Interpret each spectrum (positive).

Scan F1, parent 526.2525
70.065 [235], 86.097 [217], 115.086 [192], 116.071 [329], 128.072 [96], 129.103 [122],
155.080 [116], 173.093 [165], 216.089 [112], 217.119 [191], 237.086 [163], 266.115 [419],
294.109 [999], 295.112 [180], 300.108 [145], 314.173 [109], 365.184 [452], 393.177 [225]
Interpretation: Fragments with one fitting formula: 129.103 C6H13N2O+, 116.071 C5H10NO2+, 86.097 C5H12N+, 70.065 C4H8N+. RT 173 s.

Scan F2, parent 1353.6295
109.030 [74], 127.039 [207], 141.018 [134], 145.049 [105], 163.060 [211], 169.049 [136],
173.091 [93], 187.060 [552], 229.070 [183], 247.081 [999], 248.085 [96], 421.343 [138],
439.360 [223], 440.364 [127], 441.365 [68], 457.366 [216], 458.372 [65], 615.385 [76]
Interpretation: Ion C63H101O31+, likely [M+H]+ of C63H100O31; structure open. RT 256 s.
Peak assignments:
457.366 C30H49O3+
440.364 C30H48O2+•
247.081 C10H15O7+
229.070 C10H13O6+
187.060 C8H11O5+
169.049 C8H9O4+
163.060 C6H11O5+
145.049 C6H9O4+
141.018 C6H5O4+
127.039 C6H7O3+
Chance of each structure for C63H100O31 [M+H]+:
CC(=O)OCC1OC(OC2C(O)COC(OC3C(O)C(C)(C)CC4C5=CCC6C7(C)CCC(OC8OC(C(=O)O)C(O)C(O)C8OC8OC(CO)C(O)C(O)C8OC8OC(CO)C(O)C(O)C8O)C(C)(CO)C7CCC6(C)C5(C)CCC43C)C2O)C(O)C(O)C1OC(C)=O (in silico) (7%)
CC(=O)OCC1OC(OC2C(O)COC(OC3C(O)C(C)(C)CC4C5=CCC6C7(C)CCC(OC8OC(C(=O)O)C(O)C(O)C8OC8OC(CO)C(O)C(O)C8OC8OC(CO)C(O)C(O)C8O)C(C)(CO)C7CCC6(C)C5(C)CCC43C)C2O)C(O)C(OC(C)=O)C1O (in silico) (5%)
something else (88%)

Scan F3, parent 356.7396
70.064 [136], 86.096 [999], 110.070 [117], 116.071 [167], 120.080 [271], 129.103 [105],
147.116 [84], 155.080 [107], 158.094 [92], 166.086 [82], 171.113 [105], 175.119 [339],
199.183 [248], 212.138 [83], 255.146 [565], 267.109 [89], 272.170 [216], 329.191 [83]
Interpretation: Fragments with one fitting formula: 147.116 C11H15+, 120.080 C8H10N+, 116.071 C5H10NO2+, 86.096 C5H12N+. RT 187 s.

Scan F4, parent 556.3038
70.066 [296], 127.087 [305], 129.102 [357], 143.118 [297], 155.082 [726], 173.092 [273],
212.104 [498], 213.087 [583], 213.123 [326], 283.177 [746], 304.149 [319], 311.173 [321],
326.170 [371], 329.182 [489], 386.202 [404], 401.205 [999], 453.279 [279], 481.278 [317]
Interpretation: Fragments with one fitting formula: 173.092 C7H13N2O3+, 155.082 C7H11N2O2+, 143.118 C7H15N2O+, 129.102 C6H13N2O+, 127.087 C6H11N2O+, 70.066 C4H8N+. RT 172 s.

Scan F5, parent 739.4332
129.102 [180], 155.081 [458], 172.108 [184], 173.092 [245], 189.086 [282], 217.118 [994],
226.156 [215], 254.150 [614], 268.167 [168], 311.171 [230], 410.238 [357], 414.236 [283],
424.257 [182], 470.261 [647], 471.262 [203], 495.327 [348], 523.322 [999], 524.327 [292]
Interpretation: Tentative composition C32H60N8NaO10+. This ion alone may not settle the call. RT 214 s.
Peak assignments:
268.167 C16H23NNaO+
254.150 C12H20N3O3+
173.092 C7H13N2O3+
172.108 C7H14N3O2+
155.081 C7H11N2O2+
129.102 C6H13N2O+

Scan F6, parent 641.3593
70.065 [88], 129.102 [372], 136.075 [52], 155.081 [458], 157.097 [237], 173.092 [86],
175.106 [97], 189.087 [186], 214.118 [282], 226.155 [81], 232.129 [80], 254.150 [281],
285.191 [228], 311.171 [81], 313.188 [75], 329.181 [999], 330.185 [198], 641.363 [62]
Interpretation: Tentatively CC(C)C(NC(=O)CN)C(=O)NCC(=O)NC(C(=O)N1CCCC1C(=O)NCC(=O)NC(C(=O)NCC(=O)O)C(C)C)C(C)C or a related isomer (C28H48N8O9, [M+H]+). Likely class: Polypeptides. RT 192 s.
Peak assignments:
641.363 precursor
285.191 C13H25N4O3+
254.150 C12H20N3O3+
232.129 C9H18N3O4+
226.155 C11H20N3O2+
214.118 C9H16N3O3+
189.087 C7H13N2O4+
173.092 C7H13N2O3+
157.097 C7H13N2O2+
155.081 C7H11N2O2+
136.075 C8H10NO+
129.102 C6H13N2O+
70.065 C4H8N+
Chance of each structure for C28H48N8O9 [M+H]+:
CC(C)C(NC(=O)CN)C(=O)NCC(=O)NC(C(=O)N1CCCC1C(=O)NCC(=O)NC(C(=O)NCC(=O)O)C(C)C)C(C)C (59%)
something else (41%)

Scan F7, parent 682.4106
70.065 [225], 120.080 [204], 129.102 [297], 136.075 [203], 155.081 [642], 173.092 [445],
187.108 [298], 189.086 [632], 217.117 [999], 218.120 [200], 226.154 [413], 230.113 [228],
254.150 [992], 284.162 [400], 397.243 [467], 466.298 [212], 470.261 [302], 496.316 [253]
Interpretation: Tentative composition C32H56N7O9+. RT 202 s.
Peak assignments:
496.316 C29H42N3O4+
470.261 C21H36N5O7+
466.298 C18H40N7O7+
254.150 C12H20N3O3+
230.113 C9H16N3O4+
226.154 C9H18N6O+•
217.117 C9H17N2O4+
189.086 C7H13N2O4+
187.108 C8H15N2O3+
173.092 C7H13N2O3+
155.081 C7H11N2O2+
136.075 C8H10NO+
129.102 C6H13N2O+
120.080 C8H10N+
70.065 C4H8N+

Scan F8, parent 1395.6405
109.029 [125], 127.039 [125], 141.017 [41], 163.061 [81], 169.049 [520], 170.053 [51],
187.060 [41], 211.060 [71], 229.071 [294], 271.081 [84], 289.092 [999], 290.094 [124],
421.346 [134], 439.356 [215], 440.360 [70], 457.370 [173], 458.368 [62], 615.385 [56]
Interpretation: Tentative composition C70H95N10O16S2+. This ion alone may not settle the call. RT 273 s.
Peak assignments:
169.049 C8H9O4+
127.039 C6H7O3+
109.029 C6H5O2+

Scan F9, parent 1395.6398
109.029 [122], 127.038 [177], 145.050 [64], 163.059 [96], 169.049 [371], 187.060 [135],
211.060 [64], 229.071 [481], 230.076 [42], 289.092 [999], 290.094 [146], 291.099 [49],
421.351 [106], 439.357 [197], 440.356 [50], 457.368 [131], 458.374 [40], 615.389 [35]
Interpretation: Tentative composition C70H95N10O16S2+. This ion alone may not settle the call. RT 274 s.
Peak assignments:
187.060 C8H11O5+
169.049 C8H9O4+
127.038 C4H5N3O2+•
109.029 C6H5O2+

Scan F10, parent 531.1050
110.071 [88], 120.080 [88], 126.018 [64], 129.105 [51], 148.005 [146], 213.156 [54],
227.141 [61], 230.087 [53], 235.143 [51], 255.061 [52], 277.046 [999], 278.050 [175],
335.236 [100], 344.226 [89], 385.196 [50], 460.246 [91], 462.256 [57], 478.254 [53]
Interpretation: Composition C30H20NaO8+; not identified further. A better scan would help confirm this. RT 240 s.

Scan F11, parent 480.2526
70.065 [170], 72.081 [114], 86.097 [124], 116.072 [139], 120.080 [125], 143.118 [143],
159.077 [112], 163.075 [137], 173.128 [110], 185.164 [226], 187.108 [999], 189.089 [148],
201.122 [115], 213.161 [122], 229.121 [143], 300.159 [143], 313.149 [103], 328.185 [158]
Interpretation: Fragments with one fitting formula: 143.118 C7H15N2O+, 86.097 C5H12N+, 72.081 C4H10N+, 70.065 C4H8N+. Tentative formulas, best first: C24H38N3O5S+ 0.14. RT 180 s.

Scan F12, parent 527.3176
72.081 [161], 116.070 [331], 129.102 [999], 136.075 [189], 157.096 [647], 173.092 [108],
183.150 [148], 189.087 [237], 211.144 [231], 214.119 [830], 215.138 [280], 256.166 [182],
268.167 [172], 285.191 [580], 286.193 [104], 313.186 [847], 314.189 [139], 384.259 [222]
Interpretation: Ion C24H43N6O7+, likely [M+H]+ of C24H42N6O7; structure open. Likely class: Polypeptides. RT 189 s.
Peak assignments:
384.259 C18H34N5O4+
313.186 C14H25N4O4+
285.191 C13H25N4O3+
256.166 C12H22N3O3+
214.119 C9H16N3O3+
211.144 C11H19N2O2+
189.087 C7H13N2O4+
183.150 C10H19N2O+
173.092 C7H13N2O3+
157.096 C7H13N2O2+
136.075 C8H10NO+
129.102 C6H13N2O+
116.070 C5H10NO2+
72.081 C4H10N+
Chance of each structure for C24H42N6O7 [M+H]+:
CC(C)C(NC(=O)CN)C(=O)NCC(=O)NC(C(=O)NC(C(=O)N1CCCC1C(=O)O)C(C)C)C(C)C (in silico) (15%)
something else (85%)

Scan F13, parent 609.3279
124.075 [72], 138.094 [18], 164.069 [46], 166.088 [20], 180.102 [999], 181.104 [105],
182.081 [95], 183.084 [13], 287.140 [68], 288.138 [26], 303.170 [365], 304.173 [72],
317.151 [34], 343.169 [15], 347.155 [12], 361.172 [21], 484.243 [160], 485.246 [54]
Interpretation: Ion C33H45N4O7+, likely [M+H]+ of C33H44N4O7; structure open. Likely class: Tetrapyrroles and derivatives. RT 275 s.
Peak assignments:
484.243 C26H34N3O6+
303.170 C17H23N2O3+
287.140 C16H19N2O3+
182.081 C9H12NO3+
180.102 C10H14NO2+
124.075 C7H10NO+
Chance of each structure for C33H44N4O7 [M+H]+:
CCC1=C(C)C(Cc2[nH]c(Cc3[nH]c(CC4NC(=O)C(C)=C4CCO)c(C)c3CCC(=O)O)c(CCC(=O)O)c2C)NC1=O (30%)
CC=C1C(=O)NC(Cc2[nH]c(Cc3[nH]c(=CC4NC(=O)C(C)C4CC)c(=CO)c3CCC(=O)O)c(CCC(=O)O)c2C)C1C (4%)
CCC1C(=O)NC(Cc2[nH]c(Cc3[nH]c(C=C4NC(=O)C(C)C4CC)c(C)c3CCC(=O)O)c(CCC(=O)O)c2C)C1=CO (4%)
something else (62%)

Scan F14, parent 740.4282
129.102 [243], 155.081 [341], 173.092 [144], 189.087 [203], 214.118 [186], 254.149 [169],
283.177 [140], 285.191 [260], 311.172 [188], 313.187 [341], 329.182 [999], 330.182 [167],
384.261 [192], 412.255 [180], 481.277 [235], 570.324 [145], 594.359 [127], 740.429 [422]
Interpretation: Fragments with one fitting formula: 173.092 C7H13N2O3+. RT 202 s.

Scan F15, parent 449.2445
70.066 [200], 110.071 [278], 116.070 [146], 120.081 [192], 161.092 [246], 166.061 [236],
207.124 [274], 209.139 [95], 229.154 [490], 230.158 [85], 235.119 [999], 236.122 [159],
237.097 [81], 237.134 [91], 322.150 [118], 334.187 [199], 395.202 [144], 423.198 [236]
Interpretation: Likely magnesium adduct ion: MgC17H37N4O8+. RT 216 s.

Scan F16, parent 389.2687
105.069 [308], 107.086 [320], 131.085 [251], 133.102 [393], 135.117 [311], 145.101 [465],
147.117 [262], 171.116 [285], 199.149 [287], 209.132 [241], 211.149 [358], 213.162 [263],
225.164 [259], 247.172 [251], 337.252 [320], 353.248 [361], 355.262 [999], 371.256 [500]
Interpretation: Composition C24H37O4+; not identified further. RT 277 s.

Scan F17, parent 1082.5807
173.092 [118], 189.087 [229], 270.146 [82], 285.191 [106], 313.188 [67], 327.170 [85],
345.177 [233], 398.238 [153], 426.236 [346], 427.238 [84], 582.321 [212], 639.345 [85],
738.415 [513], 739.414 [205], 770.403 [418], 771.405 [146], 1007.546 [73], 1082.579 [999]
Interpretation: Neutral losses: C2H5NO2 to 1007.546. Fragments with one fitting formula: 173.092 C7H13N2O3+. RT 207 s.

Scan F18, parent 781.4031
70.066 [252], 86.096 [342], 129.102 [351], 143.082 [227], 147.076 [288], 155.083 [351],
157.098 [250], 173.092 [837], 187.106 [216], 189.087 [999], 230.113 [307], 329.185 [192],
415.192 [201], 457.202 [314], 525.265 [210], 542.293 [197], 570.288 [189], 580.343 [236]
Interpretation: Fragments with one fitting formula: 173.092 C7H13N2O3+, 157.098 C7H13N2O2+, 143.082 C6H11N2O2+, 86.096 C5H12N+, 70.066 C4H8N+. RT 197 s.

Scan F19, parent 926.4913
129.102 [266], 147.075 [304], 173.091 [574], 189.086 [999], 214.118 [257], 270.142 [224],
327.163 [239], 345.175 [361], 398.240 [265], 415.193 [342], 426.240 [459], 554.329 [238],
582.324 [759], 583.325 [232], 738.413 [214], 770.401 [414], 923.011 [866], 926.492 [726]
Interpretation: Unknown. RT 196 s.

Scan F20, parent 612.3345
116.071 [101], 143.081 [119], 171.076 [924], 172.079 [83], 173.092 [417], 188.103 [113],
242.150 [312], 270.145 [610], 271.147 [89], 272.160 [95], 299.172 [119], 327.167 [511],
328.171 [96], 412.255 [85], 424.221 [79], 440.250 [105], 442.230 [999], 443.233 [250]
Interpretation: Tentative composition C27H46N7O9+. RT 185 s.
Peak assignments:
442.230 C19H32N5O7+
440.250 C20H34N5O6+
299.172 C13H23N4O4+
272.160 C12H22N3O4+
270.145 C12H20N3O4+
242.150 C11H20N3O3+
188.103 C7H14N3O3+
173.092 C7H13N2O3+
171.076 C7H11N2O3+
143.081 C6H11N2O2+
116.071 C5H10NO2+

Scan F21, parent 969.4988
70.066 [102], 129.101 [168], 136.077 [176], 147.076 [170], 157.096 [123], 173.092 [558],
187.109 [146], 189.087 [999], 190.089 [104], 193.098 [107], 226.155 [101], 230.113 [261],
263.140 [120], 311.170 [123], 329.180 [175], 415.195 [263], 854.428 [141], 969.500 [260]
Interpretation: Fragments with one fitting formula: 173.092 C7H13N2O3+, 147.076 C5H11N2O3+, 70.066 C4H8N+. RT 211 s.

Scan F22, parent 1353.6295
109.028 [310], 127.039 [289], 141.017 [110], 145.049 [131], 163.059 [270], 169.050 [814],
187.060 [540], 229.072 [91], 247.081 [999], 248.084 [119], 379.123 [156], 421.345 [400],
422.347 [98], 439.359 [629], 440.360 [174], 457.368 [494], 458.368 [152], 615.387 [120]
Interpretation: Ion C63H101O31+, likely [M+H]+ of C63H100O31; structure open. Likely class: Organooxygen compounds. RT 261 s.
Peak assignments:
457.368 C30H49O3+
439.359 C30H47O2+
421.345 C30H45O+
379.123 C15H23O11+
247.081 C10H15O7+
229.072 C10H13O6+
187.060 C8H11O5+
169.050 C8H9O4+
163.059 C6H11O5+
145.049 C6H9O4+
127.039 C6H7O3+
109.028 C6H5O2+
Chance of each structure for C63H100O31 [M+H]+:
CC(=O)OCC1OC(OC2C(O)COC(OC3C(O)C(C)(C)CC4C5=CCC6C7(C)CCC(OC8OC(C(=O)O)C(O)C(O)C8OC8OC(CO)C(O)C(O)C8OC8OC(CO)C(O)C(O)C8O)C(C)(CO)C7CCC6(C)C5(C)CCC43C)C2O)C(O)C(O)C1OC(C)=O (in silico) (7%)
CC(=O)OCC1OC(OC2C(O)COC(OC3C(O)C(C)(C)CC4C5=CCC6C7(C)CCC(OC8OC(C(=O)O)C(O)C(O)C8OC8OC(CO)C(O)C(O)C8OC8OC(CO)C(O)C(O)C8O)C(C)(CO)C7CCC6(C)C5(C)CCC43C)C2O)C(O)C(OC(C)=O)C1O (in silico) (5%)
something else (88%)

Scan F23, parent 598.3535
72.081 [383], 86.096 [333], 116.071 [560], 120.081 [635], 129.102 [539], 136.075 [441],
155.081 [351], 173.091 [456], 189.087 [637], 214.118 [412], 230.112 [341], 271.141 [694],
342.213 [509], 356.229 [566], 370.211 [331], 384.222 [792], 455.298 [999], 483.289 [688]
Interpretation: Ion C27H48N7O8+, likely [M+H]+ of C27H47N7O8; structure open. RT 199 s.
Peak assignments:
455.298 C21H39N6O5+
370.211 C18H30N2O6+•
271.141 C11H19N4O4+
230.112 C7H14N6O3+•
214.118 C9H16N3O3+
189.087 C7H13N2O4+
173.091 C7H13N2O3+
155.081 C7H11N2O2+
136.075 C8H10NO+
129.102 C6H13N2O+
120.081 C8H10N+
116.071 C5H10NO2+
86.096 C5H12N+
72.081 C4H10N+

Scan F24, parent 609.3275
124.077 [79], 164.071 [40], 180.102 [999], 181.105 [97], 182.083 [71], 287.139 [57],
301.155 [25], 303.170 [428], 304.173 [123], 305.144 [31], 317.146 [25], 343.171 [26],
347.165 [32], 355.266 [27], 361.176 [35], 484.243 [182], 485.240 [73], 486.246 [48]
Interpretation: Ion C33H45N4O7+, likely [M+H]+ of C33H44N4O7; structure open. Likely class: Tetrapyrroles and derivatives. RT 277 s.
Peak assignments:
485.240 C25H33N4O6+
484.243 C26H34N3O6+
303.170 C17H23N2O3+
287.139 C16H19N2O3+
180.102 C10H14NO2+
164.071 C9H10NO2+
Chance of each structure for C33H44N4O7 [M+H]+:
CCC1=C(C)C(Cc2[nH]c(Cc3[nH]c(CC4NC(=O)C(C)=C4CCO)c(C)c3CCC(=O)O)c(CCC(=O)O)c2C)NC1=O (30%)
CC=C1C(=O)NC(Cc2[nH]c(Cc3[nH]c(=CC4NC(=O)C(C)C4CC)c(=CO)c3CCC(=O)O)c(CCC(=O)O)c2C)C1C (4%)
CCC1C(=O)NC(Cc2[nH]c(Cc3[nH]c(C=C4NC(=O)C(C)C4CC)c(C)c3CCC(=O)O)c(CCC(=O)O)c2C)C1=CO (4%)
something else (62%)

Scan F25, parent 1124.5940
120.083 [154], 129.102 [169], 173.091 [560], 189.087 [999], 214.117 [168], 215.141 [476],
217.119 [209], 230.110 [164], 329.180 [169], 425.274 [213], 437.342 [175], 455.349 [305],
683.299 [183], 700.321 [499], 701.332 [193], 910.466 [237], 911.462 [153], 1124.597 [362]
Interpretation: No confident match or formula. RT 226 s.

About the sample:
Organism: Acinonyx jubatus
Acquired on: maXis
Time: DAY 60
Material: feces
Health: healthy
Method: C18 positive ESI maXis
Title: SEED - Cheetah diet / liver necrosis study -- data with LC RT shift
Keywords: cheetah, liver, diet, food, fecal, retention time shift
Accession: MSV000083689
